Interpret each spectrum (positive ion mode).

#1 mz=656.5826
638.7517;14
467.4977;17
440.2973;5
439.4514;100 "C29H59O2+"
411.4431;16
Annotation: Ion formula probably C39H78NO6+. This scan alone may not settle the call. Estimated probability 0.70. Elutes at 63.9 min.

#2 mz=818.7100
186.0772;20
185.0765;30
184.0729;100 "C5H15NO4P+"
Annotation: Ion formula probably C46H97N3O6P+. This ion alone may not settle the call. Estimated probability 0.72. Elutes at 63.9 min.

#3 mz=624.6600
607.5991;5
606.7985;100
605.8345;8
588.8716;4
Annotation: Ion formula probably C41H86NO2+. This scan alone may not settle the call. Elutes at 64.0 min.

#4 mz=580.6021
562.5801;46
454.2213;30
324.3610;27 "C22H46N+"
323.3298;25 "C22H43O+"
313.3204;45
312.3249;29 "C20H42NO+"
296.3307;42 "C20H42N+"
267.2673;40 "C18H35O+"
239.2360;25 "C16H31O+"
225.2206;27 "C15H29O+"
123.1165;43 "C9H15+"
109.1010;74 "C8H13+"
97.1011;47 "C7H13+"
95.0854;100 "C7H11+"
Annotation: Likely formula C38H77NO2 ([M+H]+, ion C38H78NO2+). This scan alone may not settle the call. Estimated probability 0.75. Elutes at 64.1 min.

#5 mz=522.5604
504.5514;22 "C35H70N+"
340.3575;10 "C22H46NO+"
300.3258;8 "C19H42NO+"
298.3114;9 "C19H40NO+"
294.3149;23 "C20H40N+"
284.2944;95 "C18H38NO+"
270.3150;10 "C18H40N+"
270.2787;100 "C17H36NO+"
268.2995;26 "C18H38N+"
256.2630;86 "C16H34NO+"
242.2475;14 "C15H32NO+"
214.2161;16 "C13H28NO+"
200.2003;16 "C12H26NO+"
97.1011;8 "C7H13+"
Annotation: [M+H]+ of C35H71NO; a weak lead is N-heptadecyloctadecanamide, CCCCCCCCCCCCCCCCCNC(=O)CCCCCCCCCCCCCCCCC or something close to it. Estimated probability 0.51. Elutes at 64.2 min.
Chance of each structure for C35H71NO [M+H]+: N-heptadecyloctadecanamide, CCCCCCCCCCCCCCCCCNC(=O)CCCCCCCCCCCCCCCCC: 0.23; CCCCCCCCCCCCCCCCCCCNC(=O)CCCCCCCCCCCCCCC (in silico): 0.13; N-octadecylheptadecanamide, CCCCCCCCCCCCCCCCCCNC(=O)CCCCCCCCCCCCCCCC: 0.03; not listed: 0.61

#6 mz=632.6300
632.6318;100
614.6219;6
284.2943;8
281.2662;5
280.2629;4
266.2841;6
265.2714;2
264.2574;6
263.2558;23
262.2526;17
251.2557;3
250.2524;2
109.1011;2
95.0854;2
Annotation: Low-mass fragments fit 109.1011 C8H13+, 95.0854 C7H11+. Elutes at 64.2 min.

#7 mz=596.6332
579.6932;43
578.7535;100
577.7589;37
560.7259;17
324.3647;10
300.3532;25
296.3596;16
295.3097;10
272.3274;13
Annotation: Ion formula probably C39H82NO2+. Elutes at 64.3 min.

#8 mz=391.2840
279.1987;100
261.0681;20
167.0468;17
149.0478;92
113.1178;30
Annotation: Likely siloxane background ion. This scan alone may not settle the call. Estimated probability 0.92. Elutes at 64.3 min.

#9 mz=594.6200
594.6158;100 "C39H80NO2+ precursor"
576.6058;65 "C39H78NO+"
340.3565;8 "C22H46NO+"
326.3407;6 "C21H44NO+"
323.3300;10 "C22H43O+"
312.3254;15 "C20H42NO+"
311.3131;23
310.3090;22 "C20H40NO+"
298.3096;8 "C19H40NO+"
295.2990;19 "C20H39O+"
284.2942;7 "C18H38NO+"
280.2990;6 "C19H38N+"
267.2676;22 "C18H35O+"
239.2363;13 "C16H31O+"
Annotation: Ion formula probably C39H80NO2+. This scan alone may not settle the call. Estimated probability 0.81. Elutes at 64.4 min.

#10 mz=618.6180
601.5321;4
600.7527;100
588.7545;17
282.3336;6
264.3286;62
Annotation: The ion is C41H80NO2+. This scan alone may not settle the call. Much of the strong signal is not assigned to this ion. Elutes at 64.5 min.

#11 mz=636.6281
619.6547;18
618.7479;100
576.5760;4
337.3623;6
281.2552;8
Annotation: Ion formula probably C41H82NO3+. Elutes at 64.5 min.

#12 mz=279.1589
149.0229;100 "C8H5O3+"
Annotation: [M+H]+ of C16H22O4; a weak lead is Dibutyl phthalate, CCCCOC(=O)c1ccccc1C(=O)OCCCC or something close to it. Estimated probability 0.52. Elutes at 64.6 min.
Chance of each structure for C16H22O4 [M+H]+: Dibutyl phthalate, CCCCOC(=O)c1ccccc1C(=O)OCCCC: 0.52; Diisobutyl phthalate, CC(C)COC(=O)c1ccccc1C(=O)OCC(C)C: 0.07; MEHP, CCCCC(CC)COC(=O)c1ccccc1C(=O)O: 0.05; not listed: 0.36

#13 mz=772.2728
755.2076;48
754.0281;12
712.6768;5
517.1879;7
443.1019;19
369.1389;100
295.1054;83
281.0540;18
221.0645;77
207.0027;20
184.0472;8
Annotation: Likely siloxane background ion. This scan alone may not settle the call. Estimated probability 0.93. Elutes at 64.7 min.

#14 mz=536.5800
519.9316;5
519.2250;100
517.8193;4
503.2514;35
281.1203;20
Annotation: Ion formula probably C36H74NO+. This scan alone may not settle the call. Elutes at 64.8 min.

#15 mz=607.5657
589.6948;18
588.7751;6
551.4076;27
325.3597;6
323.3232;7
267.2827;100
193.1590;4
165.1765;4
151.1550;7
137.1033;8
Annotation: The ion is C39H75O4+. This scan alone may not settle the call. Elutes at 64.9 min.

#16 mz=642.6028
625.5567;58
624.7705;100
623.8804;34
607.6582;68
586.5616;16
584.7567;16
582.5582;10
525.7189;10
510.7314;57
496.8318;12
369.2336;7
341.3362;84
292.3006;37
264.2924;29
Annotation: Ion formula probably C39H80NO5+. Elutes at 64.9 min.

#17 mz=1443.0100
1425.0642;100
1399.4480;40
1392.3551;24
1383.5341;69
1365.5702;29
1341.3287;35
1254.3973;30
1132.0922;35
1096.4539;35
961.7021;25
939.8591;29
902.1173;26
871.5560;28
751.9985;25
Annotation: Ion formula probably C79H146NO17P2+. This scan alone may not settle the call. Much of the strong signal is not assigned to this ion. Elutes at 65.0 min.

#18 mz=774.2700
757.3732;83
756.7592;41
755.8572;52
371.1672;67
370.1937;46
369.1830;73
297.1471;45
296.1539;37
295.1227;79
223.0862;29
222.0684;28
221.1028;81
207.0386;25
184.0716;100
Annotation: Likely siloxane background ion. This scan alone may not settle the call. Estimated probability 0.92. Elutes at 65.1 min.

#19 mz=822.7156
644.6693;5 "C44H86NO+"
292.2993;17 "C20H38N+"
282.2787;12 "C18H36NO+"
264.2681;100 "C18H34N+"
252.2681;13 "C17H34N+"
184.0729;8
Annotation: A weak lead: HexCer 44:1;O2, C50H97NO8, [M+H-H2O]+. Estimated probability 0.51. Elutes at 65.1 min.

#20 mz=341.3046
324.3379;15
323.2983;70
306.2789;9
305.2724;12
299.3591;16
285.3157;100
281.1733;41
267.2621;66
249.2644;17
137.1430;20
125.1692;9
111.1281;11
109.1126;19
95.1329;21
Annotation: The ion is C21H41O3+. Elutes at 65.1 min.

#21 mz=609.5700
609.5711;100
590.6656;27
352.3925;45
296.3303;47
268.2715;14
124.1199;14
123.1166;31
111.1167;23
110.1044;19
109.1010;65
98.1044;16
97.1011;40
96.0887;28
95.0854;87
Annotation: Low-mass fragments fit 123.1166 C9H15+, 111.1167 C8H15+, 109.1010 C8H13+, 97.1011 C7H13+, 95.0854 C7H11+. Elutes at 65.1 min.

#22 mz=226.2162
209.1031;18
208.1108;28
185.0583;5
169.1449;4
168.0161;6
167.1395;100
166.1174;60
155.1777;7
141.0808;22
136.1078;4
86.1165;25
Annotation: Ion formula probably C14H28NO+. This scan alone may not settle the call. Much of the strong signal is not assigned to this ion. Elutes at 65.2 min.

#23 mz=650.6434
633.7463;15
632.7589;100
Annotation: Ion formula probably C42H84NO3+. Much of the strong signal is not assigned to this ion. Elutes at 65.2 min.

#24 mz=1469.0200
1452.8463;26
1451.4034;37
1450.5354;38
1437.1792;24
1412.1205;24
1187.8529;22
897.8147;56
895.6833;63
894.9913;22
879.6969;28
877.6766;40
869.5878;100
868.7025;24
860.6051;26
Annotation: Ion formula probably C81H148NO17P2+. Much of the strong signal is not assigned to this ion. Elutes at 65.2 min.

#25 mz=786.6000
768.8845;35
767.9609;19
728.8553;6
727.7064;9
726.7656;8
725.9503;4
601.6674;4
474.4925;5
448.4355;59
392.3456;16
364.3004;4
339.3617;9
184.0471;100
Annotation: Ion formula probably C44H85NO8P+. Much of the strong signal is not assigned to this ion. Elutes at 65.3 min.

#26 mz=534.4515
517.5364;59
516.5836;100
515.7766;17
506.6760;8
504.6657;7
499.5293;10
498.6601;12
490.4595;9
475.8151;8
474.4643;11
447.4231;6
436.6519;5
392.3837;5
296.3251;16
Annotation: Ion formula probably C33H60NO4+. Elutes at 65.4 min.

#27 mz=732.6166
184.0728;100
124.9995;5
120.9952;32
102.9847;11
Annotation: Formula candidates: C42H86NO6S+, score 0.08. Elutes at 65.6 min.

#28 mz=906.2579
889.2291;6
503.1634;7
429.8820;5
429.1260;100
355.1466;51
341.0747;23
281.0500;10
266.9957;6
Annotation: Likely siloxane background ion. This scan alone may not settle the call. Estimated probability 0.93. Elutes at 65.9 min.

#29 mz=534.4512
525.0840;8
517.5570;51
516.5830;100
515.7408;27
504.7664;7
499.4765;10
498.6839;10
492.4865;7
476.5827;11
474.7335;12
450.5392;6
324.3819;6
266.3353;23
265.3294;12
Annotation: Ion formula probably C33H60NO4+. This scan alone may not settle the call. Elutes at 66.5 min.

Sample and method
Species: Homo sapiens
Mass spectrometer: LTQ Orbitrap Velos
Sample metadata: treatment: icMERS-CoV infection; method: lipidomics LC-MS/MS, HSST3 column, positive mode; time: 0 h; material: primary lung fibroblasts
Study: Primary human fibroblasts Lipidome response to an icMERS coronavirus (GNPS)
